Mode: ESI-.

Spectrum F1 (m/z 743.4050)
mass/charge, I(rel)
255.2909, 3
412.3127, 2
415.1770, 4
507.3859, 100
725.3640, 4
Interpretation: Ranked ion formulas (unconfirmed): C45H60O7P-, score 0.12. Retention time: 90.4 min. CE 35.

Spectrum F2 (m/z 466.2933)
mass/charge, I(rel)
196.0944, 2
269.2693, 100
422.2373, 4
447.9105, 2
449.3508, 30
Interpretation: Ion formula probably C22H45NO7P-. Retention time: 90.4 min. CE 35.

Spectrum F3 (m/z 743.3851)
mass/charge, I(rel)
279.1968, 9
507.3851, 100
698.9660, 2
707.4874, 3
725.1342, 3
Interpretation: Ranked ion formulas (unconfirmed): C37H59O15-, score 0.70. If right, neutral C37H60O15, [M-H]-. If C37H59O15-: peaks explained: 507.3851 C34H51O3-, 279.1968 C17H27O3-. The spectrum may be mixed. Retention time: 90.4 min. CE 35.

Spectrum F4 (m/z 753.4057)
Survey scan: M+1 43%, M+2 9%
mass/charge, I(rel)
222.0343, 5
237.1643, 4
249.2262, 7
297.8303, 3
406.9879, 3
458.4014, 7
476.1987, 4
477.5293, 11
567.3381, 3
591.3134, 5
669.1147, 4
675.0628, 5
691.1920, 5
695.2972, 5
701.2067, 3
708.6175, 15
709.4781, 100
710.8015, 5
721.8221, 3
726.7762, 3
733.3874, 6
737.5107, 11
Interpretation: Ion formula probably C39H61O14-. Much of the strong signal is not assigned to this ion. Retention time: 90.4 min. CE 35.

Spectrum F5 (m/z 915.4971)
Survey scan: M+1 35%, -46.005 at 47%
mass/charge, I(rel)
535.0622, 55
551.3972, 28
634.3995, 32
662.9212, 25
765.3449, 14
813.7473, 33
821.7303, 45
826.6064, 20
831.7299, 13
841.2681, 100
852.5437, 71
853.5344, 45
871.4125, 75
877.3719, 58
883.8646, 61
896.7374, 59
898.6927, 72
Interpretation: Ion formula probably C46H75O18-. This ion alone may not settle the call. Much of the strong signal is not assigned to this ion. Retention time: 90.7 min. CE 35.

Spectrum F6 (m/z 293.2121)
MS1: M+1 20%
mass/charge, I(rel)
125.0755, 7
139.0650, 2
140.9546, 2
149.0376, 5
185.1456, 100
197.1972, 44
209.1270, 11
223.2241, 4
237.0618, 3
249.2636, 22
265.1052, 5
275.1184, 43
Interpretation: Composition C18H29O3-; not identified further. A better scan would help confirm this. Much of the strong signal is not assigned to this ion. Retention time: 90.8 min. CE 35.

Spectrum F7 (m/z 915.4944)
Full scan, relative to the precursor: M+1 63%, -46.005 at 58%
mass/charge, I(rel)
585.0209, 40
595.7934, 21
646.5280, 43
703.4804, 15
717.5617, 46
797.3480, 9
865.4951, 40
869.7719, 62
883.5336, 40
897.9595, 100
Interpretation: Ion formula probably C46H75O18-. This ion alone may not settle the call. Much of the strong signal is not assigned to this ion. Retention time: 90.8 min. CE 35.

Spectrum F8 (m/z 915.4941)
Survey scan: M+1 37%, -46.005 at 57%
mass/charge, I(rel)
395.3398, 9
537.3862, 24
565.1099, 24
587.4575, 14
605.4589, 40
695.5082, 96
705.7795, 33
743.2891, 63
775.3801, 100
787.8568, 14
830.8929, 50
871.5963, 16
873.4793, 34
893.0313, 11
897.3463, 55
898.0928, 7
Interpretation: Ion formula probably C46H75O18-. This ion alone may not settle the call. Retention time: 90.8 min. CE 35.

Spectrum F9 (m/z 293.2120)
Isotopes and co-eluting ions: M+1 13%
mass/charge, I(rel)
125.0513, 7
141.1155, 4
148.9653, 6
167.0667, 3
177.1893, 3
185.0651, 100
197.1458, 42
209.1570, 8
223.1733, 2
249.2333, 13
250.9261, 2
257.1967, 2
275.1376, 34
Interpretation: Composition C18H29O3-; not identified further. A better scan would help confirm this. Much of the strong signal is not assigned to this ion. Retention time: 90.8 min. CE 35.

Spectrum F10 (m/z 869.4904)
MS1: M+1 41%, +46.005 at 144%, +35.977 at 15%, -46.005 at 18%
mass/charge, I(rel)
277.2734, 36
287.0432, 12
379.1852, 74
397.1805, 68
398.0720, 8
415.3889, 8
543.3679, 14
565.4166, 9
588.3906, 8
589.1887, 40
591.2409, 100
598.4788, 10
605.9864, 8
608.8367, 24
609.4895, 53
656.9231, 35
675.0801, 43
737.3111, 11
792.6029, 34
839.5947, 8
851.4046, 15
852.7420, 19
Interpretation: Ion formula probably C45H73O16-. A better scan would help confirm this. Much of the strong signal is not assigned to this ion. Retention time: 90.9 min. CE 35.

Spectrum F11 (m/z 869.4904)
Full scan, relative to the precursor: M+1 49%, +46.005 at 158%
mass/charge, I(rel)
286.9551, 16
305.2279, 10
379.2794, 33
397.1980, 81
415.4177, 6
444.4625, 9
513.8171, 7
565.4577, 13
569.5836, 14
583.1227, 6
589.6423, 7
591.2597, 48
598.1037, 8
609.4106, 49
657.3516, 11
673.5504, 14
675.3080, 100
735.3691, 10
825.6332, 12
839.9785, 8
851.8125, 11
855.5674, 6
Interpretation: Ion formula probably C45H73O16-. A better scan would help confirm this. Much of the strong signal is not assigned to this ion. Retention time: 90.9 min. CE 35.

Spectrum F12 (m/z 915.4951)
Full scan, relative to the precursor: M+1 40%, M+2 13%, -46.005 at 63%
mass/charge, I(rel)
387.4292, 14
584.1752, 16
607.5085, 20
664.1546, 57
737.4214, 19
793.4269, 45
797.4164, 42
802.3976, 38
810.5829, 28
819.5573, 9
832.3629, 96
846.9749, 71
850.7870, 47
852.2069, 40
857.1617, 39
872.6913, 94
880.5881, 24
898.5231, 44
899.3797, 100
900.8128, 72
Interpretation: Ion formula probably C46H75O18-. This ion alone may not settle the call. Much of the strong signal is not assigned to this ion. Retention time: 90.9 min. CE 35.

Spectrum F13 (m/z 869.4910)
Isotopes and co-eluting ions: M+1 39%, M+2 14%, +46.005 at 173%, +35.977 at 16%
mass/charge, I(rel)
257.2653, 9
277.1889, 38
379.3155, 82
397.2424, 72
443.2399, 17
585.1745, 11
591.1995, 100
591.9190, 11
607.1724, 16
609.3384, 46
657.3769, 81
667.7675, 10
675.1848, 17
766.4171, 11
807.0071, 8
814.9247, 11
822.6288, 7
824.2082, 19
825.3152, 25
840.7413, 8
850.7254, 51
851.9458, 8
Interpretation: Ion formula probably C45H73O16-. A better scan would help confirm this. Much of the strong signal is not assigned to this ion. Retention time: 91.0 min. CE 35.

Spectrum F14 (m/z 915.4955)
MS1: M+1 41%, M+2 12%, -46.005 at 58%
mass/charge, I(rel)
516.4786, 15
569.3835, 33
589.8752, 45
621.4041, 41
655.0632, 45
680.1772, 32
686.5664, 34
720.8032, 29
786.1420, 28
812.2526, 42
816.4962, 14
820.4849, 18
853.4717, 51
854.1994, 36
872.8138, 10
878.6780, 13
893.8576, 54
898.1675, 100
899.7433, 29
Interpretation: Ion formula probably C46H75O18-. This ion alone may not settle the call. Much of the strong signal is not assigned to this ion. Retention time: 91.0 min. CE 35.

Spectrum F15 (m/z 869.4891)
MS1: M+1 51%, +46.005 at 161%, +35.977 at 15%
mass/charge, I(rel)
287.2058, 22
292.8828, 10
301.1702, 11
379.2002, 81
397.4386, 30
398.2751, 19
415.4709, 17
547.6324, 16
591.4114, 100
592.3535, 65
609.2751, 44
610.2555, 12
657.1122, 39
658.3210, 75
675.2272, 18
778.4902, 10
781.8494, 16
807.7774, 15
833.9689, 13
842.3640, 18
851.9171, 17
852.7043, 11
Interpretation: Ion formula probably C45H73O16-. A better scan would help confirm this. Retention time: 91.0 min. CE 35.

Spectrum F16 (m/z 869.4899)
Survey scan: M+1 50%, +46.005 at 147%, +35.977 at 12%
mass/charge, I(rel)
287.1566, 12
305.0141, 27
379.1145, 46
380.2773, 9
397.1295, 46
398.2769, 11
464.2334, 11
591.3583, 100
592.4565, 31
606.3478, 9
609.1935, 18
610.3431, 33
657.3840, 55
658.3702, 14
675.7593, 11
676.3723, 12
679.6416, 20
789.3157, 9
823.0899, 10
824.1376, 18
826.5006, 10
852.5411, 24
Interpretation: Ion formula probably C45H73O16-. (p = 0.78). Retention time: 91.1 min. CE 35.
Annotated peaks: 305.0141 C10H9O11-; 379.1145 C29H15O-; 397.1295 C22H21O7-; 591.3583 C26H55O14-; 657.3840 C34H57O12-; 658.3702 C37H54O10-•

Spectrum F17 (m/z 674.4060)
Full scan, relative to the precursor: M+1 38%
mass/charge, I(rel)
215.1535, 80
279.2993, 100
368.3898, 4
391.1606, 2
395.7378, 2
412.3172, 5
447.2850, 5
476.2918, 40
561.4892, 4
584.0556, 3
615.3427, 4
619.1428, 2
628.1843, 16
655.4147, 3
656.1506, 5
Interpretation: Ion formula probably C34H61NO10P-. A better scan would help confirm this. (p = 0.72). Retention time: 91.2 min. CE 35.
Annotated peaks: 368.3898 C24H50NO-

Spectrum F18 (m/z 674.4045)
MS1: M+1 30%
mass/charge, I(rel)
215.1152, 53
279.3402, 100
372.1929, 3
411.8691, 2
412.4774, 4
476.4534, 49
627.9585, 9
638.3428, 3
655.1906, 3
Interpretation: Ion formula probably C34H61NO10P-. A better scan would help confirm this. Retention time: 91.3 min. CE 35.

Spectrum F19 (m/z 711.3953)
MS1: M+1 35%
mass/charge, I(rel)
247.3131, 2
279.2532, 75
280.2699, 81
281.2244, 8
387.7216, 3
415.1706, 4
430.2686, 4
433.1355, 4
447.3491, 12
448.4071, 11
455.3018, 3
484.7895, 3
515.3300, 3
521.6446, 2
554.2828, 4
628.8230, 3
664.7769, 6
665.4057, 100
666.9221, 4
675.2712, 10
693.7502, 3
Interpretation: Ion formula probably C37H59O13-. A better scan would help confirm this. Much of the strong signal is not assigned to this ion. Retention time: 91.6 min. CE 35.

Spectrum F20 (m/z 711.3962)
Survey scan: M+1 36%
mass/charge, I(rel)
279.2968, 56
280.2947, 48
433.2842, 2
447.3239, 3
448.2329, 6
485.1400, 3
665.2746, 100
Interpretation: Ion formula probably C37H59O13-. A better scan would help confirm this. Much of the strong signal is not assigned to this ion. Retention time: 91.6 min. CE 35.

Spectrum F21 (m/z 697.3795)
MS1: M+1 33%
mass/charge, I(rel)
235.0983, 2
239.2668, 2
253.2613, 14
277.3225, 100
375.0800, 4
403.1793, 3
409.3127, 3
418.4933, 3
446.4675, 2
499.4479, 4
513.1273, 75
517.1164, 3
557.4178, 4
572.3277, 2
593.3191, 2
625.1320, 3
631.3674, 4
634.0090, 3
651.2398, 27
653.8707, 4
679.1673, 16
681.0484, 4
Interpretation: Ion formula probably C36H57O13-. Much of the strong signal is not assigned to this ion. Retention time: 91.6 min. CE 35.

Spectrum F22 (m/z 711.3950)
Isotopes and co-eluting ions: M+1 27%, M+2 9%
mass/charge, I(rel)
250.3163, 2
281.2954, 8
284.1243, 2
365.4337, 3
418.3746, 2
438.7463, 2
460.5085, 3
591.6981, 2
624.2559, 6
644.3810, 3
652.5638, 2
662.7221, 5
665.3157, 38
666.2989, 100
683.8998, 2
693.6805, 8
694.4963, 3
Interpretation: Ion formula probably C37H59O13-. A better scan would help confirm this. Much of the strong signal is not assigned to this ion. Retention time: 91.7 min. CE 35.

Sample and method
Listed for the study as a whole: Petroselinum crispum, blank sample
Acquired on: LTQ-FT (Thermo Fisher Scientific)
Sample metadata: organism: Petroselinum crispum; treatment: cultivation shelf grown; cultivar: Paramount; tissue: shoot
Title: LC-MS analysis of parsley
Accession: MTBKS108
